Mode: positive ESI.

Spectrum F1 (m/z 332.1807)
81.038 (9), 84.044 (24, C4H6NO+), 86.096 (100, C5H12N+), 90.052 (21), 129.101 (23), 132.102 (14, C6H14NO2+), 161.053 (9), 170.157 (11), 172.068 (9), 183.146 (15), 201.086 (47, C8H13N2O4+), 211.142 (15, C11H19N2O2+), 215.139 (59, C10H19N2O3+), 219.096 (13, C8H15N2O5+), 233.148 (9, C10H21N2O4+ (loss of C4H5NO2)), 243.131 (48), 244.134 (13), 329.196 (9)
Call: C14H26N3O6+; most likely C14H25N3O6 as [M+H]+. No structure assigned. (p = 0.79). tR 0.6 min.
Possible structures for C14H25N3O6 [M+H]+ (probability): 29% Ile-Glu-Ala, CCC(C)C(N)C(=O)NC(CCC(=O)O)C(=O)NC(C)C(=O)O | 71% none of these

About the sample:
Species named by the depositors: Homo sapiens
Acquired on: maXis
This injection: extract: SPE, 100% methanol elution; material: culture supernatant; medium: brain heart infusion broth; strain: Shigella sp. D9; setting: aerobic; method: C18 reverse phase, positive ESI, maXis Impact HD
Project: HMP cultures full set
Keywords: bacteria, cultures, gut
